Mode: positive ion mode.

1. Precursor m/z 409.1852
144.0805 (12, C10H10N+), 146.0612 (13), 152.0598 (13), 164.9409 (13), 188.0693 (100, C11H10NO2+), 190.0753 (12), 193.0440 (12), 205.0959 (19, C11H13N2O2+), 218.0734 (13), 279.0577 (24)
-> C22H25N4O4+; most likely C22H24N4O4 as [M+H]+. No structure assigned. A better scan would help confirm this. Eluted at 87 s.

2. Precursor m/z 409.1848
118.0689 (13), 146.0587 (24, C9H8NO+), 159.1262 (13), 170.0554 (15, C6H8N3O3+), 188.0703 (100, C11H10NO2+), 189.0747 (29), 195.9995 (13), 205.0962 (13, C11H13N2O2+), 205.1459 (13, C13H19NO+•), 392.3669 (15)
-> C22H25N4O4+; most likely C22H24N4O4 as [M+H]+. No structure assigned. Eluted at 94 s.

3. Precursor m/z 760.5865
147.0713 (10), 184.0717 (100, C5H15NO4P+), 219.1227 (11, C10H19O5+), 228.1806 (10), 261.1068 (11), 273.1944 (12), 346.1299 (10), 438.2076 (11), 461.9750 (15), 548.8730 (10)
-> Tentative composition C42H83NO8P+. A better scan would help confirm this. Eluted at 291 s.

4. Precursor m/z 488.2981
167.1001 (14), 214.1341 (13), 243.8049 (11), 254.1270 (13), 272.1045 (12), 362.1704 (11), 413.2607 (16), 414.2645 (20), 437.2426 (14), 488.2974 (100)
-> Tentative composition C26H43NNaO6+. A better scan would help confirm this. Eluted at 299 s.

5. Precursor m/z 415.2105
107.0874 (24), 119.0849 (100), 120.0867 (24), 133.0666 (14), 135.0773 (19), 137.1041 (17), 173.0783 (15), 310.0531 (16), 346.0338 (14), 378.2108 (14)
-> Tentative composition C24H31O6+. A better scan would help confirm this. Much of the strong signal is not assigned to this ion. Eluted at 321 s.

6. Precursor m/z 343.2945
95.0856 (11, C7H11+), 105.0335 (15, C7H5O+), 147.1050 (9), 163.0748 (20, C10H11O2+), 164.0816 (10, C10H12O2+•), 165.1656 (10), 183.1722 (22), 240.2304 (100, C15H30NO+), 241.2320 (15), 242.2430 (10)
-> Tentative composition C19H39N2O3+. Eluted at 324 s.

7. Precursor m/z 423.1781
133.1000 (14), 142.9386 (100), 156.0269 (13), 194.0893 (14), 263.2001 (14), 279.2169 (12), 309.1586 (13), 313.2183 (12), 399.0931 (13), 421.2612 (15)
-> No formula scored well. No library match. Eluted at 342 s.

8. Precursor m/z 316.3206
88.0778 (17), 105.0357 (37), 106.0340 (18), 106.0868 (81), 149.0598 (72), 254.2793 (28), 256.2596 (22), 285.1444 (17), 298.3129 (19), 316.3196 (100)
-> Tentative composition C19H42NO2+. A better scan would help confirm this. Much of the strong signal is not assigned to this ion. Eluted at 359 s.

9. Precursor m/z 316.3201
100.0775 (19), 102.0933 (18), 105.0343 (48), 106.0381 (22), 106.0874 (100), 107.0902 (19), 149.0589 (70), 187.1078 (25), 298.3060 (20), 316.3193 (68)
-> Tentative composition C19H42NO2+. Eluted at 363 s.

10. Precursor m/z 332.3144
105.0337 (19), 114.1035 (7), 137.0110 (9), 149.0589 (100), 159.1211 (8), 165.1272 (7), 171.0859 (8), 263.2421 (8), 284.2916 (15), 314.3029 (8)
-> Tentative composition C19H42NO3+. Eluted at 366 s.

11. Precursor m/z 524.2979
135.1159 (10, C10H15+), 149.1291 (10), 184.0714 (37, C5H15NO4P+), 185.0729 (14), 186.0758 (8), 337.2733 (9, C21H37O3+), 339.2874 (100, C21H39O3+), 340.2922 (17), 385.2757 (9), 437.1969 (8)
-> A weak lead: LPS 18:1, C24H46NO9P, [M+H]+. Eluted at 372 s.

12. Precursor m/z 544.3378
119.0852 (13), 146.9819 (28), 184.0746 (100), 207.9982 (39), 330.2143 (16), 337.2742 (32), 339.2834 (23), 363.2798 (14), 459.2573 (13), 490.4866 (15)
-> Tentative composition C28H51NO7P+. Eluted at 377 s.

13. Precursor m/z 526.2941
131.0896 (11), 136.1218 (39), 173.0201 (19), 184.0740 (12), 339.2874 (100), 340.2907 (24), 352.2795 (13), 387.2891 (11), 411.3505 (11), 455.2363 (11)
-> No formula scored well. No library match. Eluted at 377 s.

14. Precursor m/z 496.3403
184.0717 (100, C5H15NO4P+), 184.1027 (13), 185.0768 (10), 239.2359 (9, C16H31O+), 256.9141 (9), 286.3105 (9, C18H40NO+), 313.2741 (16, C19H37O3+), 335.1602 (11), 365.1314 (10), 438.1913 (9)
-> Tentative composition C24H51NO7P+. A better scan would help confirm this. Eluted at 378 s.

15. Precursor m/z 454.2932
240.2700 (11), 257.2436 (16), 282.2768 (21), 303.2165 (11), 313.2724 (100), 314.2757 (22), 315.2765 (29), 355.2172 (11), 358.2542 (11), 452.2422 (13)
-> Ion formula C21H45NO7P+; adduct and structure open. A better scan would help confirm this. Eluted at 378 s.

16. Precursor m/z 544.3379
104.1054 (5), 120.9668 (6), 124.9985 (7, C2H6O4P+), 146.9834 (13, C4H4O4P+), 184.0722 (100, C5H15NO4P+), 185.0755 (16), 207.9961 (13), 337.2722 (9, C21H37O3+), 395.9820 (4), 483.2480 (5)
-> C28H51NO7P+; most likely C28H50NO7P as [M+H]+. No structure assigned. A better scan would help confirm this. Eluted at 379 s.

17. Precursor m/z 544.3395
104.1091 (24), 119.0905 (9), 124.9988 (9, C2H6O4P+), 146.9852 (10), 184.0727 (100, C5H15NO4P+), 207.9965 (13), 237.9062 (11), 268.1954 (9), 339.2888 (17, C21H39O3+), 483.2499 (11)
-> C28H51NO7P+; most likely C28H50NO7P as [M+H]+. No structure assigned. A better scan would help confirm this. Eluted at 382 s.

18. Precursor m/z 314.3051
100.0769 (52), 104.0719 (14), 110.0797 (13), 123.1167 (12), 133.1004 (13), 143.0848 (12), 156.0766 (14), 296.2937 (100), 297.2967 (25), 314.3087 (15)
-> Ion formula C19H40NO2+; adduct and structure open. A better scan would help confirm this. Eluted at 385 s.

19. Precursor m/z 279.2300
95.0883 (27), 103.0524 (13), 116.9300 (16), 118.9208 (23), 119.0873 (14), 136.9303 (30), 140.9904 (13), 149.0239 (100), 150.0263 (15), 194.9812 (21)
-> Tentative composition C18H31O2+. Much of the strong signal is not assigned to this ion. Eluted at 390 s.

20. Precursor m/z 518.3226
104.1104 (8), 146.9830 (20, C4H4O4P+), 184.0716 (100, C5H15NO4P+), 218.1467 (6), 313.2673 (7), 319.2322 (6), 329.1060 (7), 402.2367 (7, C20H37NO5P+), 459.2467 (21, C23H40O7P+), 460.2539 (7)
-> Probably LPC 18:3, C26H48NO7P, as [M+H]+. Eluted at 391 s.

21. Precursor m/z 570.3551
96.9191 (9), 104.1097 (16), 130.0809 (9), 133.0863 (9), 184.0725 (100, C5H15NO4P+), 185.0746 (20), 255.1136 (8, C13H20O3P+), 258.1133 (9, C15H16NO3+), 274.0789 (8), 282.2380 (8)
-> Tentative composition C30H53NO7P+. A better scan would help confirm this. Eluted at 397 s.

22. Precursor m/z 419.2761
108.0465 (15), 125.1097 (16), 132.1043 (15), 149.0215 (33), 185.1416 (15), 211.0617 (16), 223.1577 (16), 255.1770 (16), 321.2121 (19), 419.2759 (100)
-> Tentative composition C25H39O5+. A better scan would help confirm this. Much of the strong signal is not assigned to this ion. Eluted at 411 s.

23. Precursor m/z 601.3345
155.0097 (16, C3H8O5P+), 163.0766 (6), 173.0199 (5, C3H10O6P+), 261.0323 (11), 317.2173 (6), 335.0720 (7, C9H20O11P+), 341.3032 (100, C21H41O3+), 342.3073 (24), 365.1355 (8), 421.2697 (7, C21H42O6P+)
-> Probably LPI 18:0, C27H53O12P, as [M+H]+. Eluted at 412 s.

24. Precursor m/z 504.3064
120.9664 (15), 133.0863 (39, C6H13O3+), 195.0017 (19, C3H9NaO6P+), 264.2687 (14, C18H34N+), 291.2303 (15), 341.3024 (51, C21H41O3+), 342.3038 (16), 443.2545 (17, C21H41NaO6P+), 461.2625 (100, C21H43NaO7P+), 462.2665 (40)
-> A weak lead: LPE 18:0, C23H48NO7P, [M+Na]+. A better scan would help confirm this. Eluted at 425 s.

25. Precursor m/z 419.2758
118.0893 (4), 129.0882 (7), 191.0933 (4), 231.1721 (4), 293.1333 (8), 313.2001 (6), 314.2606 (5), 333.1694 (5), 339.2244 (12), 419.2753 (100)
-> Tentative composition C25H39O5+. A better scan would help confirm this. Eluted at 425 s.

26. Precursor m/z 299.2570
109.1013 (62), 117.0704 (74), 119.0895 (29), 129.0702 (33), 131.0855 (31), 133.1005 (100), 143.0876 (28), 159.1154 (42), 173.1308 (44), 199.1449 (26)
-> Tentative composition C18H35O3+. Much of the strong signal is not assigned to this ion. Eluted at 427 s.

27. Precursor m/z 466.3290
155.0116 (16), 242.2489 (9), 294.3142 (100, C20H40N+), 295.3157 (31), 312.3213 (16), 313.3320 (13), 322.3118 (12), 392.2929 (11, C20H43NO4P+), 393.2032 (13), 449.3229 (10)
-> Tentative composition C23H49NO6P+. Class: Glycerophospholipids. Eluted at 436 s.

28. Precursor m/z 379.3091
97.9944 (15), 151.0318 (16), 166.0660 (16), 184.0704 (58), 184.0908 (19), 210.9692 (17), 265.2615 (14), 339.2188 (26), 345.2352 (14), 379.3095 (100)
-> No formula scored well. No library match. Eluted at 438 s.

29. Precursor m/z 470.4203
129.0928 (18), 215.1291 (9), 226.2513 (100, C15H32N+), 227.2539 (10), 245.2657 (9), 271.1877 (23, C15H27O4+), 272.1879 (10), 273.1943 (10), 295.3211 (9), 470.4179 (22, C28H56NO4+ (precursor))
-> Tentative composition C28H56NO4+. A better scan would help confirm this. Eluted at 447 s.

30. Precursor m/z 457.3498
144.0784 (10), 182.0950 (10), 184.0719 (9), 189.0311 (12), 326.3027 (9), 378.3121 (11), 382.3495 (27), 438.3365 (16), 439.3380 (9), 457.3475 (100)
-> Neutral losses: H2O to 439.3380. No formula scored well. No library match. Eluted at 474 s.

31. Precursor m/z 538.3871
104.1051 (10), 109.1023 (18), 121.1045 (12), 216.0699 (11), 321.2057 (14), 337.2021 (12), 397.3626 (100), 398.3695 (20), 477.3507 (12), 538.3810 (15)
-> Tentative composition C27H57NO7P+. A better scan would help confirm this. Eluted at 493 s.

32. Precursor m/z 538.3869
155.0108 (4, C3H8O5P+), 173.0197 (5, C3H10O6P+), 216.0620 (8, C5H15NO6P+), 323.3279 (4, C22H43O+), 366.3702 (12, C24H48NO+), 367.3770 (5), 397.3685 (100, C25H49O3+), 398.3698 (38), 399.3680 (6), 499.3975 (5)
-> A weak lead: LPE 22:0, C27H56NO7P, [M+H]+. Eluted at 499 s.

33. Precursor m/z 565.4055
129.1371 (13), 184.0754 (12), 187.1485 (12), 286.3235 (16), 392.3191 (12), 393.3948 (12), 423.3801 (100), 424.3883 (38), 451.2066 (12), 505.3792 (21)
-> Neutral losses: C2H8NO4P to 424.3883. Small ions: 129.1371 C7H17N2+. No formula scored well. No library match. Eluted at 505 s.

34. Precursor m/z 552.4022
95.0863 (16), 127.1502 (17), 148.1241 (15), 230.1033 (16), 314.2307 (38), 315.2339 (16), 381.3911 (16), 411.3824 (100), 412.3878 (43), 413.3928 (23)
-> Tentative composition C28H59NO7P+. A better scan would help confirm this. Eluted at 523 s.

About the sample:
Organism: Homo sapiens
Mass spectrometer: maXis
This injection: dose: pH 5; material: cystic fibrosis sputum; clinical group: cystic fibrosis; treatment: culture in medium at set pH
Study: WinCF pH Experiment Dec 2015
Keywords: Cystic Fibrosis
